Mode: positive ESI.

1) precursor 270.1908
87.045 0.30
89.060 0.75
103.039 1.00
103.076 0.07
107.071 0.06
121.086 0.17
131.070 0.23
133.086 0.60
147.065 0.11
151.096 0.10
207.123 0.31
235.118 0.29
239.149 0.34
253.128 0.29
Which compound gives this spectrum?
Neutral losses: CH5N to 239.149. Low-mass fragments fit 121.086 C5H13O3+, 107.071 C4H11O3+. RT = 137 s

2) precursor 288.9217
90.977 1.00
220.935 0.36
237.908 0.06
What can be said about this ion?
Reads as inorganic or metal-containing ion. RT = 138 s

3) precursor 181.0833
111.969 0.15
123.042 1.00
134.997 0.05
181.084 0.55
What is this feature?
Tentative composition C8H14NaO3+. RT = 140 s.
Annotated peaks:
- 181.084: C8H14NaO3+ (precursor)
- 123.042: C5H8NaO2+ (loss of C3H6O)
Ranked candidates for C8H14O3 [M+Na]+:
- 1-hydroxypropyl 2-methylbut-2-enoate, CC=C(C)C(=O)OC(O)CC (0.23)
- 1-hydroxypropyl 3-methylbut-2-enoate, CCC(O)OC(=O)C=C(C)C (0.07)
- 4-hydroxy-4-methylheptane-2,6-dione, CC(=O)CC(C)(O)CC(C)=O (0.04)
- none of these (0.66)

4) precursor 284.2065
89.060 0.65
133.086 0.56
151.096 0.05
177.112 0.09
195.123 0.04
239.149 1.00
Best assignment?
Tentatively 3,6,9,12,15-Pentaoxaheptadecan-1-ol, CCOCCOCCOCCOCCOCCO (C12H26O6, [M+NH4]+). RT = 140 s.
Annotated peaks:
- 239.149: C10H23O6+ (loss of C2H7N)
- 195.123: C8H19O5+ (loss of C4H11NO)
- 151.096: C6H15O4+ (loss of C6H15NO2)
- 133.086: C6H13O3+ (loss of C6H17NO3)
- 89.060: C4H9O2+ (loss of C8H21NO4)
Ranked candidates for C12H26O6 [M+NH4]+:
- 3,6,9,12,15-Pentaoxaheptadecan-1-ol, CCOCCOCCOCCOCCOCCO (0.55)
- none of these (0.45)

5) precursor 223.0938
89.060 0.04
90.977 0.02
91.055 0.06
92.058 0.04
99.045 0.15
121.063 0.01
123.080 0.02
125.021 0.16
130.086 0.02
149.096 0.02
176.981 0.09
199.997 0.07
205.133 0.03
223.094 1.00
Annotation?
Ion C10H16NaO4+, likely [M+Na]+ of C10H16O4; structure open. RT = 141 s.
Annotated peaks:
- 223.094: C10H16NaO4+ (precursor)
- 149.096: C10H13O+ (loss of H3NaO3)
- 125.021: C4H6NaO3+ (loss of C6H10O)
- 121.063: C6H10NaO+ (loss of C4H6O3)
- 99.045: C5H7O2+ (loss of C5H9NaO2)
- 91.055: C7H7+ (loss of C3H9NaO4)
- 89.060: C4H9O2+ (loss of C6H7NaO2)
Ranked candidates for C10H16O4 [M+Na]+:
- Camphoric acid, CC1(C(=O)O)CCC(C(=O)O)C1(C)C (0.09)
- ethyl 6,6-dimethyl-4-oxooxane-2-carboxylate, CCOC(=O)C1CC(=O)CC(C)(C)O1 (0.04)
- none of these (0.87)

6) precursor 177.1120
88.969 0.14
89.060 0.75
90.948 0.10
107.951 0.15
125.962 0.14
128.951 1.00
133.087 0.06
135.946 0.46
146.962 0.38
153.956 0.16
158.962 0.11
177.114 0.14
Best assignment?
Ion formula C8H17O4+; adduct and structure open. Much of the strong signal is not assigned to this ion. RT = 143 s

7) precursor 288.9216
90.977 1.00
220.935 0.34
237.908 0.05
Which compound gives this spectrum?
Reads as inorganic or metal-containing ion. RT = 144 s

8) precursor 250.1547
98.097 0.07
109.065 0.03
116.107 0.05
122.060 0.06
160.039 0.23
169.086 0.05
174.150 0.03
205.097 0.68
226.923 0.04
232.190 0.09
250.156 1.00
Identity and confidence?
Neutral losses: C2H7N to 205.097. Low-mass fragments fit 122.060 C7H8NO+, 116.107 C6H14NO+, 98.097 C6H12N+. Candidate ion formulas, none certain: C13H20N3O2+, score 0.26. RT = 144 s

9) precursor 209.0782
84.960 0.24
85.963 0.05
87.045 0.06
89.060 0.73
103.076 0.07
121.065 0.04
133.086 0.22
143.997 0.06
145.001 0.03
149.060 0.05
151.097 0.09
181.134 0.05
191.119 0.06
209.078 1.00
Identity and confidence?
Tentative composition C9H14NaO4+. RT = 145 s.
Annotated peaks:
- 209.078: C9H14NaO4+ (precursor)
- 149.060: C9H9O2+ (loss of H5NaO2)
- 133.086: C6H13O3+ (loss of C3HNaO)
- 121.065: C8H9O+ (loss of CH5NaO3)
- 103.076: C5H11O2+ (loss of C4H3NaO2)
- 89.060: C4H9O2+ (loss of C5H5NaO2)
- 87.045: C4H7O2+ (loss of C5H7NaO2)

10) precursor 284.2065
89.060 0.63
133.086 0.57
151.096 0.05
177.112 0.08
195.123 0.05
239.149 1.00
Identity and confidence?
Tentatively 3,6,9,12,15-Pentaoxaheptadecan-1-ol, CCOCCOCCOCCOCCOCCO (C12H26O6, [M+NH4]+). Likely class: Organooxygen compounds. RT = 146 s.
Annotated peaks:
- 239.149: C10H23O6+ (loss of C2H7N)
- 195.123: C8H19O5+ (loss of C4H11NO)
- 151.096: C6H15O4+ (loss of C6H15NO2)
- 133.086: C6H13O3+ (loss of C6H17NO3)
- 89.060: C4H9O2+ (loss of C8H21NO4)
Ranked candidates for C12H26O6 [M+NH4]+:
- 3,6,9,12,15-Pentaoxaheptadecan-1-ol, CCOCCOCCOCCOCCOCCO (0.55)
- none of these (0.45)

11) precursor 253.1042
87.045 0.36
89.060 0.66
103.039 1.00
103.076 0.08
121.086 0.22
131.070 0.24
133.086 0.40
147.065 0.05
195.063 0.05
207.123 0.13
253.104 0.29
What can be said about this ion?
Low-mass fragments fit 133.086 C6H13O3+, 131.070 C6H11O3+, 121.086 C5H13O3+, 103.076 C5H11O2+, 103.039 C4H7O3+, 89.060 C4H9O2+, 87.045 C4H7O2+. Often a marker: 133.086 (polyethylene glycol unit), 89.060 (polyethylene glycol unit); isomers are possible. Candidate ion formulas, none certain: C11H18NaO5+, score 0.11. RT = 146 s

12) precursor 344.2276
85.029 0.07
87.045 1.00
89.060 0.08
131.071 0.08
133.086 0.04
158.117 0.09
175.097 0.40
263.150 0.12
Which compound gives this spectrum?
Tentatively heptaethylene glycol, OCCOCCOCCOCCOCCOCCOCCO (C14H30O8, [M+NH4]+). RT = 149 s.
Annotated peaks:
- 263.150: C12H23O6+ (loss of C2H11NO2)
- 175.097: C8H15O4+ (loss of C6H19NO4)
- 158.117: C8H16NO2+ (loss of C6H18O6)
- 133.086: C6H13O3+
- 131.071: C6H11O3+
- 89.060: C4H9O2+
- 87.045: C4H7O2+
- 85.029: C4H5O2+
Ranked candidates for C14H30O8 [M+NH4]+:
- heptaethylene glycol, OCCOCCOCCOCCOCCOCCOCCO (0.57)
- none of these (0.43)

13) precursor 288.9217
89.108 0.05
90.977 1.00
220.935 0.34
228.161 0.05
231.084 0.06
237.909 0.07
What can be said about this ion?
Reads as inorganic or metal-containing ion. RT = 150 s

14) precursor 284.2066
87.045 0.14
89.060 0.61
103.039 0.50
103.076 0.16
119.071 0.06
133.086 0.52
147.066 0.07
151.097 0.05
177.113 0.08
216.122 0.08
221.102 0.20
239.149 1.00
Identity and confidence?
Ion C12H30NO6+, likely [M+NH4]+ of C12H26O6; structure open. RT = 152 s.
Annotated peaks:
- 239.149: C10H23O6+ (loss of C2H7N)
- 151.097: C6H15O4+ (loss of C6H15NO2)
- 147.066: C6H11O4+ (loss of C6H19NO2)
- 133.086: C6H13O3+ (loss of C6H17NO3)
- 119.071: C5H11O3+ (loss of C7H19NO3)
- 103.076: C5H11O2+ (loss of C7H19NO4)
- 103.039: C4H7O3+ (loss of C8H23NO3)
- 89.060: C4H9O2+ (loss of C8H21NO4)
- 87.045: C4H7O2+ (loss of C8H23NO4)

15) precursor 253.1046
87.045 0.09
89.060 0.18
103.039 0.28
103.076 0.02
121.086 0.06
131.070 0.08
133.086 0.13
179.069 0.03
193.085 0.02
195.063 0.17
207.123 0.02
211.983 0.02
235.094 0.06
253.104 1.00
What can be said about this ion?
Tentative composition C11H18NaO5+. The call may need more than this one scan. RT = 152 s.
Annotated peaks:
- 253.104: C11H18NaO5+ (precursor)
- 195.063: C8H12NaO4+ (loss of C3H6O)
- 179.069: C8H12NaO3+ (loss of C3H6O2)
- 133.086: C6H13O3+ (loss of C5H5NaO2)
- 131.070: C6H11O3+ (loss of C5H7NaO2)
- 121.086: C5H13O3+ (loss of C6H5NaO2)
- 103.076: C5H11O2+ (loss of C6H7NaO3)
- 103.039: C4H7O3+ (loss of C7H11NaO2)
- 89.060: C4H9O2+ (loss of C7H9NaO3)
- 87.045: C4H7O2+ (loss of C7H11NaO3)

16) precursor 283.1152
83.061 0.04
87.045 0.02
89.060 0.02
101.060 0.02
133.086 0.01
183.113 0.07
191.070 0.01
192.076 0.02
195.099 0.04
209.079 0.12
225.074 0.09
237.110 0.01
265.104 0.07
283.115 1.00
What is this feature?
Ion C12H20NaO6+, likely [M+Na]+ of C12H20O6; structure open. RT = 152 s.
Annotated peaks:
- 283.115: C12H20NaO6+ (precursor)
- 237.110: C11H18NaO4+ (loss of CH2O2)
- 225.074: C9H14NaO5+ (loss of C3H6O)
- 209.079: C9H14NaO4+ (loss of C3H6O2)
- 195.099: C9H16NaO3+ (loss of C3H4O3)
- 191.070: C11H11O3+ (loss of CH9NaO3)
- 133.086: C6H13O3+ (loss of C6H7NaO3)
- 101.060: C5H9O2+ (loss of C7H11NaO4)
- 89.060: C4H9O2+ (loss of C8H11NaO4)
- 87.045: C4H7O2+ (loss of C8H13NaO4)

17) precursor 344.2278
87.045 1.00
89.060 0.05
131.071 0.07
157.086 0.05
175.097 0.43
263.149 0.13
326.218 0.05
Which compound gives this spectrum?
Tentatively heptaethylene glycol, OCCOCCOCCOCCOCCOCCOCCO (C14H30O8, [M+NH4]+). RT = 154 s.
Annotated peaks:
- 326.218: C14H32NO7+ (loss of H2O)
- 263.149: C12H23O6+ (loss of C2H11NO2)
- 175.097: C8H15O4+ (loss of C6H19NO4)
- 157.086: C8H13O3+ (loss of C6H21NO5)
- 131.071: C6H11O3+
- 89.060: C4H9O2+
- 87.045: C4H7O2+
Ranked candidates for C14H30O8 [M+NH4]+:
- heptaethylene glycol, OCCOCCOCCOCCOCCOCCOCCO (0.59)
- none of these (0.41)

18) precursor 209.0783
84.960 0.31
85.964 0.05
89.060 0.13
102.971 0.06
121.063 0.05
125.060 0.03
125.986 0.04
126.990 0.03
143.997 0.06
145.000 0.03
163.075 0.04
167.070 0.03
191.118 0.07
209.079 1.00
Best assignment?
Ion formula C9H14NaO4+; adduct and structure open. Another ion of the same compound would help confirm this. RT = 155 s

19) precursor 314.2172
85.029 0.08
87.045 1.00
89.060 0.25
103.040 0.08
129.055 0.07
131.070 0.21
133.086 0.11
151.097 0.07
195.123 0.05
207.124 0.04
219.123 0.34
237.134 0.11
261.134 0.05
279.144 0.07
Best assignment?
Tentative composition C13H32NO7+. The call may need more than this one scan. RT = 156 s.
Annotated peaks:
- 237.134: C10H21O6+ (loss of C3H11NO)
- 219.123: C10H19O5+ (loss of C3H13NO2)
- 195.123: C8H19O5+ (loss of C5H13NO2)
- 151.097: C6H15O4+ (loss of C7H17NO3)
- 133.086: C6H13O3+ (loss of C7H19NO4)
- 131.070: C6H11O3+ (loss of C7H21NO4)
- 129.055: C6H9O3+ (loss of C7H23NO4)
- 103.040: C4H7O3+
- 89.060: C4H9O2+
- 87.045: C4H7O2+
- 85.029: C4H5O2+
Ranked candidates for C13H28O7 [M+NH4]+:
- hexaethylene glycol monomethyl ether, COCCOCCOCCOCCOCCOCCO (0.21)
- OCCCOCCOCCOCCOCCOCCO (0.04)
- none of these (0.75)

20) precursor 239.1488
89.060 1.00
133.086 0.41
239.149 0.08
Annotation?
Likely pentaethylene glycol, OCCOCCOCCOCCOCCO (C10H22O6, [M+H]+). RT = 156 s.
Annotated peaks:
- 239.149: C10H23O6+ (precursor)
- 133.086: C6H13O3+ (*CCOCCOCCO)
- 89.060: C4H9O2+ (*CCOCCO)
Ranked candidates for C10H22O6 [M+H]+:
- pentaethylene glycol, OCCOCCOCCOCCOCCO (0.88)
- none of these (0.12)

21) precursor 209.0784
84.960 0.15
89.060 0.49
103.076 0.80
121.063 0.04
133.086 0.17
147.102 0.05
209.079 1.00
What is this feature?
Tentative composition C9H14NaO4+. RT = 161 s.
Annotated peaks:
- 209.079: C9H14NaO4+ (precursor)
- 133.086: C6H13O3+ (loss of C3HNaO)
- 121.063: C6H10NaO+ (loss of C3H4O3)
- 103.076: C5H11O2+ (loss of C4H3NaO2)
- 89.060: C4H9O2+ (loss of C5H5NaO2)

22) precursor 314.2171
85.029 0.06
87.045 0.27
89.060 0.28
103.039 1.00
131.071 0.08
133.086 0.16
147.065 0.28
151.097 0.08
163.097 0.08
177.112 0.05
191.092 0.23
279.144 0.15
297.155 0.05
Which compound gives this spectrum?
Tentative composition C13H32NO7+. RT = 163 s.
Annotated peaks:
- 163.097: C7H15O4+ (loss of C6H17NO3)
- 151.097: C6H15O4+ (loss of C7H17NO3)
- 147.065: C6H11O4+ (loss of C7H21NO3)
- 133.086: C6H13O3+ (loss of C7H19NO4)
- 131.071: C6H11O3+ (loss of C7H21NO4)
- 103.039: C4H7O3+
- 89.060: C4H9O2+
- 87.045: C4H7O2+
- 85.029: C4H5O2+

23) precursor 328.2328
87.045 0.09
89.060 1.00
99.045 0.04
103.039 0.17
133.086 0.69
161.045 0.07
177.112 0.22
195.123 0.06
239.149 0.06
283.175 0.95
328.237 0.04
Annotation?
Tentatively CCOCCOCCOCCOCCOCCOCCO (C14H30O7, [M+NH4]+). Likely class: Organooxygen compounds. RT = 165 s.
Annotated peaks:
- 328.237: C14H34NO7+ (precursor)
- 283.175: C12H27O7+ (loss of C2H7N)
- 239.149: C10H23O6+ (loss of C4H11NO)
- 195.123: C8H19O5+ (loss of C6H15NO2)
- 177.112: C8H17O4+ (loss of C6H17NO3)
- 161.045: C6H9O5+ (loss of C8H25NO2)
- 133.086: C6H13O3+ (loss of C8H21NO4)
- 103.039: C4H7O3+
- 99.045: C5H7O2+
- 89.060: C4H9O2+
- 87.045: C4H7O2+
Ranked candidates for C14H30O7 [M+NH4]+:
- CCOCCOCCOCCOCCOCCOCCO (0.62)
- none of these (0.38)

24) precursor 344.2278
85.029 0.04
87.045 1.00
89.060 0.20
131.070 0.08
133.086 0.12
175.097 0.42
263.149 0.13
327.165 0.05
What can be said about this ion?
Likely heptaethylene glycol, OCCOCCOCCOCCOCCOCCOCCO (C14H30O8, [M+NH4]+). Likely class: Organooxygen compounds. RT = 166 s.
Annotated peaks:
- 263.149: C12H23O6+ (loss of C2H11NO2)
- 175.097: C8H15O4+ (loss of C6H19NO4)
- 133.086: C6H13O3+ (*CCOCCOCCO)
- 131.070: C6H11O3+
- 89.060: C4H9O2+ (*CCOCCO)
- 87.045: C4H7O2+
- 85.029: C4H5O2+
Ranked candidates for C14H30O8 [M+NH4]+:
- heptaethylene glycol, OCCOCCOCCOCCOCCOCCOCCO (0.84)
- none of these (0.16)

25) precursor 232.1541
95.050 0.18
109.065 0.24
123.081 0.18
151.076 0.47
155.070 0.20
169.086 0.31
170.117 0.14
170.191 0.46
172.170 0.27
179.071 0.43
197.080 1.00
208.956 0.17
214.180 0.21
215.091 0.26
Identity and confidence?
Tentative composition C11H22NO4+. RT = 168 s

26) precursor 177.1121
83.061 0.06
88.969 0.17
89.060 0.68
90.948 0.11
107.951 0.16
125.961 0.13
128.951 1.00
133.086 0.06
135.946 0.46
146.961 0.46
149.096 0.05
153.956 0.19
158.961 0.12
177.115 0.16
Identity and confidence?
Ion formula C8H17O4+; adduct and structure open. Much of the strong signal is not assigned to this ion. RT = 169 s

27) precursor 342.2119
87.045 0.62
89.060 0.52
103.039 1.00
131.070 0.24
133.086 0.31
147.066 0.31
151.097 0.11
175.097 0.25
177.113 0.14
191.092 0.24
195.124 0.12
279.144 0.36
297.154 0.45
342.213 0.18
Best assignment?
[M+NH4]+ of C14H28O8; a weak lead is CCOC(=O)COCCOCCOCCOCCOCCO or something close to it. RT = 170 s.
Annotated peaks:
- 342.213: C14H32NO8+ (precursor)
- 297.154: C12H25O8+ (loss of C2H7N)
- 279.144: C12H23O7+ (loss of C2H9NO)
- 195.124: C8H19O5+ (loss of C6H13NO3)
- 177.113: C8H17O4+ (loss of C6H15NO4)
- 175.097: C8H15O4+ (loss of C6H17NO4)
- 151.097: C6H15O4+ (loss of C8H17NO4)
- 147.066: C6H11O4+ (loss of C8H21NO4)
- 133.086: C6H13O3+
- 131.070: C6H11O3+
- 103.039: C4H7O3+
- 89.060: C4H9O2+
- 87.045: C4H7O2+
Ranked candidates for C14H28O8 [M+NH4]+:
- CCOC(=O)COCCOCCOCCOCCOCCO (0.42)
- none of these (0.58)

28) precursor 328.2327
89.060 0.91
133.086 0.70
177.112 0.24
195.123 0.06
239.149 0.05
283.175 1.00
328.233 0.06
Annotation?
Tentatively CCOCCOCCOCCOCCOCCOCCO (C14H30O7, [M+NH4]+). Likely class: Organooxygen compounds. RT = 170 s.
Annotated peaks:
- 328.233: C14H34NO7+ (precursor)
- 283.175: C12H27O7+ (loss of C2H7N)
- 239.149: C10H23O6+ (loss of C4H11NO)
- 195.123: C8H19O5+ (loss of C6H15NO2)
- 177.112: C8H17O4+ (loss of C6H17NO3)
- 133.086: C6H13O3+ (loss of C8H21NO4)
- 89.060: C4H9O2+
Ranked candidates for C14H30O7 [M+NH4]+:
- CCOCCOCCOCCOCCOCCOCCO (0.63)
- none of these (0.37)

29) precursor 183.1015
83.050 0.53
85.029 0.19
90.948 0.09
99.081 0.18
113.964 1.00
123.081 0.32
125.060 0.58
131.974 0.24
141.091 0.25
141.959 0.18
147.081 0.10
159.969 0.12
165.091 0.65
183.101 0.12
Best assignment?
Ion C10H15O3+, likely [M+H]+ of C10H14O3; structure open. RT = 173 s.
Annotated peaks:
- 183.101: C10H15O3+ (precursor)
- 165.091: C10H13O2+ (loss of H2O)
- 147.081: C10H11O+ (loss of 2 H2O)
- 141.091: C8H13O2+ (loss of C2H2O)
- 125.060: C7H9O2+ (loss of C3H6O)
- 99.081: C6H11O+ (loss of C4H4O2)
- 85.029: C4H5O2+ (loss of C6H10O)
- 83.050: C5H7O+ (loss of C5H8O2)

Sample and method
Acquired on: Q Exactive
This injection: run type: blank
Study: Ocean Xenobiotoc PPL Extraction Efficiency Experiment
